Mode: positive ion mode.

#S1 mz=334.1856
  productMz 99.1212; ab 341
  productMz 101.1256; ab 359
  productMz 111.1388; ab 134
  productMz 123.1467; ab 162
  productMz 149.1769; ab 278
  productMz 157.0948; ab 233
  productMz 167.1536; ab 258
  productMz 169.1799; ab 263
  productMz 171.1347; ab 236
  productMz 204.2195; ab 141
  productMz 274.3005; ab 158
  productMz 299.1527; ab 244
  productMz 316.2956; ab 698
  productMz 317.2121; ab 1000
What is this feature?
The ion is C15H28NO7+. A better scan would help confirm this. Much of the strong signal is not assigned to this ion. Observed at 559 s.

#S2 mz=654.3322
  productMz 97.0643; ab 19
  productMz 125.0517; ab 20
  productMz 171.0603; ab 22
  productMz 326.9473; ab 20
  productMz 337.0239; ab 57; annotation C11H15O8P2+
  productMz 393.0868; ab 102; annotation C15H23O8P2+
  productMz 469.1110; ab 29
  productMz 472.1732; ab 22
  productMz 484.5109; ab 22
  productMz 525.1809; ab 258; annotation C25H35O8P2+
  productMz 570.6726; ab 21
  productMz 581.2437; ab 1000; annotation C29H43O8P2+ (loss of C4H11N)
  productMz 609.4775; ab 22
  productMz 637.3070; ab 283; annotation C33H51O8P2+ (loss of NH3)
Annotation?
Ion formula probably C33H54NO8P2+. Estimated probability 0.58. Observed at 480 s.
Structure candidates for C33H50O8P2 [M+NH4]+, most likely first: CC(C)(C)c1ccc(OP2(=O)OCC3(CO2)COP(=O)(Oc2ccc(C(C)(C)C)cc2C(C)(C)C)OC3)c(C(C)(C)C)c1, p=0.33; none of these, p=0.67

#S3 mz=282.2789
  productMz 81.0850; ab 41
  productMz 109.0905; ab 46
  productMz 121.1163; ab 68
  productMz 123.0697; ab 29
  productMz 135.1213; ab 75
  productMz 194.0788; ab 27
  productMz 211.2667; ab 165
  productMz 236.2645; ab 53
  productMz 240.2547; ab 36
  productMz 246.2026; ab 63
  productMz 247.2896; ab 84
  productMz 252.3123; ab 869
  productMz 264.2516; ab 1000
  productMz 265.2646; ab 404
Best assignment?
Ion formula probably C18H36NO+. Much of the strong signal is not assigned to this ion. Observed at 515 s.

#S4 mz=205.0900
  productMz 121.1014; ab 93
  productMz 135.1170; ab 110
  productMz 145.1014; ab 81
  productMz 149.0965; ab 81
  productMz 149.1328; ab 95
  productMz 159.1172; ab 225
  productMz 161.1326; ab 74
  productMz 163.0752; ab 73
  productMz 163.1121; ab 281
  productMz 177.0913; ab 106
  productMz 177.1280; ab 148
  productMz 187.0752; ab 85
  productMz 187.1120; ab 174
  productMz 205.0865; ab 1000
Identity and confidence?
Formula: undetermined. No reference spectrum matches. Observed at 506 s.

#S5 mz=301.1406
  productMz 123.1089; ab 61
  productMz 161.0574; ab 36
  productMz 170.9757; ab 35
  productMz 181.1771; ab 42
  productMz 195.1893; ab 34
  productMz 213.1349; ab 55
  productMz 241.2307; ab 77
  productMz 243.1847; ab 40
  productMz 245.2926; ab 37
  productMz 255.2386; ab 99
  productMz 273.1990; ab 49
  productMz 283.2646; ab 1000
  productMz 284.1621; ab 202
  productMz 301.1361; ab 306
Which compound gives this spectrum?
The ion is C16H22NaO4+. This ion alone may not settle the call. Much of the strong signal is not assigned to this ion. Observed at 510 s.

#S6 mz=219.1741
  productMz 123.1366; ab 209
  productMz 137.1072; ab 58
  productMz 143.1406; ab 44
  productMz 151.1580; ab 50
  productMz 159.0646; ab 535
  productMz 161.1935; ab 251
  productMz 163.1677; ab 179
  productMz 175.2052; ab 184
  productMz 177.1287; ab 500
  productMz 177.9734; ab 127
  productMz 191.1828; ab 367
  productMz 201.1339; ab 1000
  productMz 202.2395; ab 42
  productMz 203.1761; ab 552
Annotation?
Ion formula probably C15H23O+. A better scan would help confirm this. Much of the strong signal is not assigned to this ion. Observed at 563 s.

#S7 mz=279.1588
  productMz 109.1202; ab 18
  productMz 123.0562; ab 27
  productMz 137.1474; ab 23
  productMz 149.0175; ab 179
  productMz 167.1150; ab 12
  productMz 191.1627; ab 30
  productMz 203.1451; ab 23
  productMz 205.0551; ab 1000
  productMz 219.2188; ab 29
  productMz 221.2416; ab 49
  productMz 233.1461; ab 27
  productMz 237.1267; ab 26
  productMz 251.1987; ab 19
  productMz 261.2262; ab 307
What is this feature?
The ion is C16H23O4+. A better scan would help confirm this. Much of the strong signal is not assigned to this ion. Observed at 517 s.

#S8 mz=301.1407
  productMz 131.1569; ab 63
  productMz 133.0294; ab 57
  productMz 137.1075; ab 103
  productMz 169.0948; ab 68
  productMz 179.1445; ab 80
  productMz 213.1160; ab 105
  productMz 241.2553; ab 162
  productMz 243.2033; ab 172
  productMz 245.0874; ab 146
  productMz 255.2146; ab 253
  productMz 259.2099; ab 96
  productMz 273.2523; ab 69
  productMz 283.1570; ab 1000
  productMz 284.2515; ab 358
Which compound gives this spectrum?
Ion formula probably C16H22NaO4+. This ion alone may not settle the call. Much of the strong signal is not assigned to this ion. Observed at 582 s.

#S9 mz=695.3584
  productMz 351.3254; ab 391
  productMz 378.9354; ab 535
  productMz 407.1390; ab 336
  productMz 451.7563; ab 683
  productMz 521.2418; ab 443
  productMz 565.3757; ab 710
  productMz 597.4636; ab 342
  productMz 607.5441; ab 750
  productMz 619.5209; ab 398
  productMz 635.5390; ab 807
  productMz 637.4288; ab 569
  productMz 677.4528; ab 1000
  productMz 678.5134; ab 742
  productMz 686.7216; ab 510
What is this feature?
Ion formula probably C35H57N2O8P2+. This ion alone may not settle the call. Much of the strong signal is not assigned to this ion. Observed at 491 s.

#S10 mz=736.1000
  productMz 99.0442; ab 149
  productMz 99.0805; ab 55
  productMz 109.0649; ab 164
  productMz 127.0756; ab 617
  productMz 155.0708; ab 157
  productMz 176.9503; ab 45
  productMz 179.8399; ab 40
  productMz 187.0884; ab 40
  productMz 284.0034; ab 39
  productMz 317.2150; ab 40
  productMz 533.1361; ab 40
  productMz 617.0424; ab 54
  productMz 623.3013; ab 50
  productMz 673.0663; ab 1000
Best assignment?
Formula candidates: C22H32N3O21P2+, score 0.64. If right, neutral C22H31N3O21P2, [M+H]+. Assuming C22H32N3O21P2+: fragments: 673.0663 C21H27N2O19P2+, 617.0424 C18H23N2O18P2+, 176.9503 C4H3O4P2+, 155.0708 C8H11O3+, 127.0756 C7H11O2+, 109.0649 C7H9O+, 99.0805 C6H11O+, 99.0442 C5H7O2+. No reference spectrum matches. Observed at 480 s.

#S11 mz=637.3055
  productMz 147.1175; ab 15
  productMz 239.0477; ab 13
  productMz 295.1104; ab 12
  productMz 337.0247; ab 74; annotation C11H15O8P2+
  productMz 393.0877; ab 178; annotation C15H23O8P2+
  productMz 469.1192; ab 49; annotation C21H27O8P2+
  productMz 525.1821; ab 404; annotation C25H35O8P2+
  productMz 526.1857; ab 31
  productMz 581.2443; ab 1000; annotation C29H43O8P2+ (loss of C4H8)
  productMz 582.2484; ab 89
  productMz 637.3077; ab 131; annotation C33H51O8P2+ precursor
What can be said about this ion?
Ion formula probably C33H51O8P2+. Estimated probability 0.58. Observed at 479 s.
Structure candidates for C33H50O8P2 [M+H]+, most likely first: CC(C)(C)c1ccc(OP2(=O)OCC3(CO2)COP(=O)(Oc2ccc(C(C)(C)C)cc2C(C)(C)C)OC3)c(C(C)(C)C)c1, p=0.47; none of these, p=0.53

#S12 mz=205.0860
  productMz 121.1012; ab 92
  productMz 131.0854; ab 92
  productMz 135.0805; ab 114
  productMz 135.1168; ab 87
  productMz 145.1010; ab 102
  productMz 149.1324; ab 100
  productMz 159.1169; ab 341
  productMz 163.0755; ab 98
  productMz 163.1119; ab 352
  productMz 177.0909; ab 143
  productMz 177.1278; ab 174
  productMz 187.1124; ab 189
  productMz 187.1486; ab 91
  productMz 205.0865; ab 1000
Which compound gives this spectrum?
Ion formula probably C12H13O3+. A better scan would help confirm this. Observed at 546 s.

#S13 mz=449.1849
  productMz 97.0048; ab 73; annotation CH6O3P+
  productMz 117.0101; ab 1000
  productMz 147.0209; ab 510; annotation C5H8O3P+
  productMz 149.0364; ab 137; annotation C5H10O3P+
  productMz 165.0314; ab 267; annotation C5H10O4P+
  productMz 179.0471; ab 162; annotation C6H12O4P+
  productMz 197.0578; ab 178
  productMz 213.0081; ab 186; annotation C5H11O5P2+
  productMz 215.0835; ab 73; annotation C10H16O3P+
  productMz 243.0187; ab 927; annotation C6H13O6P2+
  productMz 353.1882; ab 77; annotation C19H30O4P+ (loss of CH5O3P)
  productMz 361.0970; ab 144; annotation C15H23O6P2+ (loss of C5H12O)
  productMz 417.1596; ab 175; annotation C19H31O6P2+ (loss of CH4O)
  productMz 449.1814; ab 75; annotation C20H35O7P2+ precursor
What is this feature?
Ion formula probably C20H35O7P2+. Estimated probability 0.58. Observed at 579 s.

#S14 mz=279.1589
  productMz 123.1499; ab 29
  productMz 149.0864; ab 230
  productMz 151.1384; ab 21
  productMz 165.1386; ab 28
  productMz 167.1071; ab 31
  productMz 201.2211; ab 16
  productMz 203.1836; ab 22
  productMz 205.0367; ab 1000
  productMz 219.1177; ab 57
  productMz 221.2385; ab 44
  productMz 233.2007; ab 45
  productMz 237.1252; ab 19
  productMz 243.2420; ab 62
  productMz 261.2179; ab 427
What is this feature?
The ion is C16H23O4+. A better scan would help confirm this. Much of the strong signal is not assigned to this ion. Observed at 542 s.

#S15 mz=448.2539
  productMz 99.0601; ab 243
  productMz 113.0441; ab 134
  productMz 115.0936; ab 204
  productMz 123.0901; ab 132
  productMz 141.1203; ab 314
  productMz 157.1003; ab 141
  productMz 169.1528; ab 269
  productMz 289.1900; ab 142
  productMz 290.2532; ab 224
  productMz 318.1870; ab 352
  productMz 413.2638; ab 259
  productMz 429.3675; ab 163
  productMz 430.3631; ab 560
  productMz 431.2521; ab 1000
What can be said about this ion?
Ion formula probably C21H38NO9+. Observed at 528 s.

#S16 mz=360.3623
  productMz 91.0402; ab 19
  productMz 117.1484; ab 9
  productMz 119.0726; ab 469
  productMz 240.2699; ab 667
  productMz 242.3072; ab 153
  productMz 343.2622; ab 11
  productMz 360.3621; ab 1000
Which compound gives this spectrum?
The ion is C25H46N+. Observed at 525 s.

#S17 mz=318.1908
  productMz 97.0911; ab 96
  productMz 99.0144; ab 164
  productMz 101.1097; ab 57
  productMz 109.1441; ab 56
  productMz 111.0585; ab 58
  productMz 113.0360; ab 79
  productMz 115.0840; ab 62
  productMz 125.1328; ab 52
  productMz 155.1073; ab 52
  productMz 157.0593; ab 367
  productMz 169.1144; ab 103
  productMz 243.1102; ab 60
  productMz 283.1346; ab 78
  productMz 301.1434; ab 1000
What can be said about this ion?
The ion is C15H28NO6+. A better scan would help confirm this. Much of the strong signal is not assigned to this ion. Observed at 564 s.

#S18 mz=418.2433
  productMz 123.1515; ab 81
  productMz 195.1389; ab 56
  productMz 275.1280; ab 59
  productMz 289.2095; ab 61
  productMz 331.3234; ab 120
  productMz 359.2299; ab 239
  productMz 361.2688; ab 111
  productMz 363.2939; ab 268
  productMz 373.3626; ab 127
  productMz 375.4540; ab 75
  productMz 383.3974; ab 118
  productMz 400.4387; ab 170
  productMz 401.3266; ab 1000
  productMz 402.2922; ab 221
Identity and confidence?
Ion formula probably C20H36NO8+. A better scan would help confirm this. Much of the strong signal is not assigned to this ion. Observed at 527 s.

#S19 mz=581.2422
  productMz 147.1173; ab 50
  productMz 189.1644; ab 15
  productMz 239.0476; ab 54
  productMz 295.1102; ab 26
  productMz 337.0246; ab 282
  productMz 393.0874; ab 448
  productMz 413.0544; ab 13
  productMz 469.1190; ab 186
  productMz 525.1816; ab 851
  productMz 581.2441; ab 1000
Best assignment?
Precursor loses C4H8 to 525.1816. Fragments with one fitting formula: 147.1173 C11H15+. Formula candidates: C29H43O8P2+, score 0.20. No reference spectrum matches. Observed at 490 s.

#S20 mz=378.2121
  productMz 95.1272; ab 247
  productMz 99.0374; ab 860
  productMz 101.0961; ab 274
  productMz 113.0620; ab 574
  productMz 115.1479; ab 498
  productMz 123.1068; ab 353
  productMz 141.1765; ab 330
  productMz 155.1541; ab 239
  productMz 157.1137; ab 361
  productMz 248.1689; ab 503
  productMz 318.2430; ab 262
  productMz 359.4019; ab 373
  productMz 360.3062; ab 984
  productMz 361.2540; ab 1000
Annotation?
Fragments with one fitting formula: 155.1541 C9H19N2+, 115.1479 C8H19+, 101.0961 C6H13O+. Formula: undetermined. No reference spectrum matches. Observed at 579 s.

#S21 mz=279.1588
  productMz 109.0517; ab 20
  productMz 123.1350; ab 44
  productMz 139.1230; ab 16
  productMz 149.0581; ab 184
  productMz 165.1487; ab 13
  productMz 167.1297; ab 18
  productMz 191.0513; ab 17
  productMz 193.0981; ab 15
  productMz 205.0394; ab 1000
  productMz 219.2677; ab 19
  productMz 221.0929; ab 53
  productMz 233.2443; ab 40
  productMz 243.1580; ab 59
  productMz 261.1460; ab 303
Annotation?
The ion is C16H23O4+. A better scan would help confirm this. Much of the strong signal is not assigned to this ion. Observed at 567 s.

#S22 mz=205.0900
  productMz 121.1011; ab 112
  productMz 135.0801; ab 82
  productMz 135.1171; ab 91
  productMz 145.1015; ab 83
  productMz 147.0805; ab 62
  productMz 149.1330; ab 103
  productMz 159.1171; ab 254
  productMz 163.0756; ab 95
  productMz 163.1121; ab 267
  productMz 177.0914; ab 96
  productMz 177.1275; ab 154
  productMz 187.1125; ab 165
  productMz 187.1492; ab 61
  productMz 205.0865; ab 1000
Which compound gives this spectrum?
Ion formula probably C9H17O3S+. The call may need more than this one scan. Observed at 560 s.

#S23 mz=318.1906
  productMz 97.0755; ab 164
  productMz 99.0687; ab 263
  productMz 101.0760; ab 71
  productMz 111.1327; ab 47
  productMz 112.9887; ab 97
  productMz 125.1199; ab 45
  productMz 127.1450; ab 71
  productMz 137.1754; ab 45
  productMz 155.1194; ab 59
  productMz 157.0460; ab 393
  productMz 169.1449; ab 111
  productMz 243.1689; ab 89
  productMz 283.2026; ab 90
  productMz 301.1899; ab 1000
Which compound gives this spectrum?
The ion is C15H28NO6+. A better scan would help confirm this. Observed at 478 s.

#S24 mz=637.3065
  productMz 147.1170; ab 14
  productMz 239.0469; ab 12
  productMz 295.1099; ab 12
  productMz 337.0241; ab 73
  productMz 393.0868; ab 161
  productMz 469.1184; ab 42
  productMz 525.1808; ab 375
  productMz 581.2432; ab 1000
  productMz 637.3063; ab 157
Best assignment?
Formula candidates: C29H49O15+, score 0.88. If right, neutral C29H48O15, [M+H]+. Assuming C29H49O15+: main product ions: 581.2432 C25H41O15+, 525.1808 C21H33O15+, 469.1184 C17H25O15+, 393.0868 C11H21O15+, 337.0241 C7H13O15+. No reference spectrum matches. Observed at 510 s.

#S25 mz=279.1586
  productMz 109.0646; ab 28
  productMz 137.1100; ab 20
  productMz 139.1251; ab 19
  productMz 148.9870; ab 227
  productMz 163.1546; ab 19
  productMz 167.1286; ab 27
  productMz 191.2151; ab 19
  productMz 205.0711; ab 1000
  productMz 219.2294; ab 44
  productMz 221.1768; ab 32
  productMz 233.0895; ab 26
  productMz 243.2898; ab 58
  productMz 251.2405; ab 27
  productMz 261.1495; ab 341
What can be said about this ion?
Ion formula probably C16H23O4+. Much of the strong signal is not assigned to this ion. Observed at 489 s.

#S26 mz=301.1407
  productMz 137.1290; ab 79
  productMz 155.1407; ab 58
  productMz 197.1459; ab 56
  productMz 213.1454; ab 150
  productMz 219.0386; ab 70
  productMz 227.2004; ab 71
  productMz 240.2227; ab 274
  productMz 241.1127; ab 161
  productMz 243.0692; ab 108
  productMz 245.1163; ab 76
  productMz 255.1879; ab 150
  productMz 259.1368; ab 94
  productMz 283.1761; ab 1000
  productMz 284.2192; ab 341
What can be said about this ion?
Ion formula probably C16H22NaO4+. Much of the strong signal is not assigned to this ion. Observed at 544 s.

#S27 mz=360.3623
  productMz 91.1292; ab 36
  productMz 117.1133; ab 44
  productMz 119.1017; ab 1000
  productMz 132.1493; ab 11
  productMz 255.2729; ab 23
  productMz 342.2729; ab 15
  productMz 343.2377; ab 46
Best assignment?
Ion formula probably C25H46N+. Observed at 501 s.

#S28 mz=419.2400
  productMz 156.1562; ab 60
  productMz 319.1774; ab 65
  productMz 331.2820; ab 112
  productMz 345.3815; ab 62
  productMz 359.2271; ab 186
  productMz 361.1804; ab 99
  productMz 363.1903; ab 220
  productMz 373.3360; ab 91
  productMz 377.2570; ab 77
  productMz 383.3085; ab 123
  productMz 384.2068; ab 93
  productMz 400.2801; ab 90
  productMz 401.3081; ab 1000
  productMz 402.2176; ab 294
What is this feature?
Ion formula probably C22H36NaO6+. A better scan would help confirm this. Much of the strong signal is not assigned to this ion. Observed at 538 s.

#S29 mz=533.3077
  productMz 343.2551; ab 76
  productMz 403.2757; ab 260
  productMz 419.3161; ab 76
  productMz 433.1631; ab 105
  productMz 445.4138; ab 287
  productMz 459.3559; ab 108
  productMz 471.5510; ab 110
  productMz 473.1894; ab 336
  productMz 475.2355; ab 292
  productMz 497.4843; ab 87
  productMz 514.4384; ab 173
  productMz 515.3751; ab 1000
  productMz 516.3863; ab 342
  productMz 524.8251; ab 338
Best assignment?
Ion formula probably C30H45O8+. A better scan would help confirm this. Much of the strong signal is not assigned to this ion. Observed at 547 s.

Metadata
Species: Homo sapiens
MS platform: LTQ Orbitrap Velos
Study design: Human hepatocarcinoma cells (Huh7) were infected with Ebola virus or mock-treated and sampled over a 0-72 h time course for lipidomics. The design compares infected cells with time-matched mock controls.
This injection: time: 0 h; material: hepatocarcinoma cell line cells; method: lipidomics LC-MS/MS positive mode, LTQ Orbitrap Velos; extract: chloroform/methanol lipid phase (MPLEx); treatment: mock infection (no virus)
Dataset: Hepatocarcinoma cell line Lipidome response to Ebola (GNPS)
